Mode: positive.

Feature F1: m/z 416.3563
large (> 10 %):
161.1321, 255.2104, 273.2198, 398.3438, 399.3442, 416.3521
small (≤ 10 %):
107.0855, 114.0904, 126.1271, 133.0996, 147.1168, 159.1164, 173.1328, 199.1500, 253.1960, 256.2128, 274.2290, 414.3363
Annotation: Likely Tomatidine, CC1CCC2(NC1)OC1CC3C4CCC5CC(O)CCC5(C)C4CCC3(C)C1C2C (C27H45NO2, [M+H]+). Class: Steroids and steroid derivatives. Estimated probability 0.87. Retention time: 5.0 min.
Peaks:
416.3521: precursor
398.3438: C27H44NO+ (H2O lost)
273.2198: C19H29O+
255.2104: C19H27+
173.1328: C13H17+
161.1321: C12H17+
159.1164: C12H15+
147.1168: C11H15+
133.0996: C10H13+
126.1271: C8H16N+
114.0904: C6H12NO+
107.0855: C8H11+
Structure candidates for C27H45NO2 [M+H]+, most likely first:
Tomatidine, CC1CCC2(NC1)OC1CC3C4CCC5CC(O)CCC5(C)C4CCC3(C)C1C2C, p=0.87
other, p=0.13

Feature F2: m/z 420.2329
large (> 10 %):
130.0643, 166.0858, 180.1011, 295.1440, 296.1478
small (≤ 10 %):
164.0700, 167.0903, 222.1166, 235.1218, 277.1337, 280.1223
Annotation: Best ion formula, uncertain: C25H30N3O3+. Estimated probability 0.61. Retention time: 5.1 min.
Peaks:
277.1337: C18H17N2O+
235.1218: C16H15N2+
180.1011: C10H14NO2+
166.0858: C9H12NO2+
130.0643: C9H8N+

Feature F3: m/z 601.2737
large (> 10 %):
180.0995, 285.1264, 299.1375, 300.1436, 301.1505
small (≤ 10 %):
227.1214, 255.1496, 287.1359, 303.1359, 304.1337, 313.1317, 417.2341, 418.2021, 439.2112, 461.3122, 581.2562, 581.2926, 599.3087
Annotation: C33H37N4O7+; most likely C33H36N4O7 as [M+H]+. No structure assigned. This scan alone may not settle the call. Estimated probability 0.79. Retention time: 5.1 min.
Peaks:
439.2112: C27H27N4O2+
299.1375: C17H19N2O3+
285.1264: C21H17O+
227.1214: C7H19N2O6+

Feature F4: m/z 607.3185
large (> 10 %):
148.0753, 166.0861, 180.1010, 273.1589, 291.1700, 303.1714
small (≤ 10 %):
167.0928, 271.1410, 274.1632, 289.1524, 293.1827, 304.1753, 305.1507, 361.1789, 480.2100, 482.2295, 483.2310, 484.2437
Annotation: Best ion formula, uncertain: C33H43N4O7+. Estimated probability 0.88. Retention time: 4.7 min.
Peaks:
361.1789: C24H25O3+
273.1589: C16H21N2O2+
180.1010: C10H14NO2+
167.0928: C7H11N4O+
166.0861: C9H12NO2+
148.0753: C9H10NO+

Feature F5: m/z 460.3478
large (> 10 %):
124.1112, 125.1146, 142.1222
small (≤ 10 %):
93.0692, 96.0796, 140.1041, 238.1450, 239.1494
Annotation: Ion formula C28H46NO4+; adduct and structure open. This scan alone may not settle the call. Estimated probability 0.96. Retention time: 4.9 min.
Peaks:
238.1450: C13H20NO3+
142.1222: C8H16NO+
124.1112: C8H14N+
96.0796: C6H10N+
93.0692: C7H9+

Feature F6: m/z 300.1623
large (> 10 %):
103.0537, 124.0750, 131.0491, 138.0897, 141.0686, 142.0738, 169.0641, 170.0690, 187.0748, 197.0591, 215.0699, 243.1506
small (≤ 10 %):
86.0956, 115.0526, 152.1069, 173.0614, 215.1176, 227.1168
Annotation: [M+H]+ of C18H21NO3; best candidate, uncertain: O=C(C=CC=CC=Cc1ccc(O)c(O)c1)N1CCCCC1. This scan alone may not settle the call. Estimated probability 0.62. Retention time: 4.8 min.
Peaks:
215.0699: C13H11O3+ (C5H11N lost)
197.0591: C13H9O2+
187.0748: C12H11O2+
169.0641: C12H9O+
152.1069: C9H14NO+
141.0686: C11H9+
138.0897: C8H12NO+
131.0491: C9H7O+
124.0750: C7H10NO+
115.0526: C9H7+
103.0537: C8H7+
86.0956: C5H12N+
Structure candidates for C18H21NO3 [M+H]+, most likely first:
O=C(C=CC=CC=Cc1ccc(O)c(O)c1)N1CCCCC1, p=0.62
other, p=0.38

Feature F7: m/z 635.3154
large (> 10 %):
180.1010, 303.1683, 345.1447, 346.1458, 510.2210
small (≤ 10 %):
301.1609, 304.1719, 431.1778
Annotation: Best ion formula, uncertain: C34H43N4O8+. This scan alone may not settle the call. Estimated probability 0.70. Retention time: 5.1 min.
Peaks:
180.1010: C10H14NO2+

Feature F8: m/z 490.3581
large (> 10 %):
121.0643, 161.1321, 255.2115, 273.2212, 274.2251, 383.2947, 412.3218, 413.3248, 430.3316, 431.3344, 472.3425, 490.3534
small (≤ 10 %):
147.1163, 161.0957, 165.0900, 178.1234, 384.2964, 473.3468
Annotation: Best ion formula, uncertain: C29H48NO5+. This scan alone may not settle the call. Estimated probability 0.82. Retention time: 4.7 min.
Peaks:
490.3534: precursor
472.3425: C29H46NO4+ (H2O lost)
430.3316: C27H44NO3+ (C2H4O2 lost)
412.3218: C27H42NO2+ (C2H6O3 lost)
383.2947: C26H39O2+
273.2212: C19H29O+
255.2115: C19H27+
178.1234: C11H16NO+
165.0900: C10H13O2+
161.1321: C12H17+
161.0957: C11H13O+
147.1163: C11H15+
121.0643: C8H9O+

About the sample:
Sample origin: Homo sapiens
MS platform: maXis
Preparation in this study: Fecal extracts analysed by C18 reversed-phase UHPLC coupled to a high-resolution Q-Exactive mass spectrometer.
Study design: Untargeted metabolomics of human fecal samples from people with inflammatory bowel disease (Crohn's disease, ulcerative colitis) and healthy people, to relate metabolite profiles to disease group and severity. Runs include extraction blanks, no-injection blanks and standard mixes.
Clinical group: healthy
Material: feces
Project: IBD Severity Part 2 Human Samples
Keywords: Human, IBD, Fecal, Serum
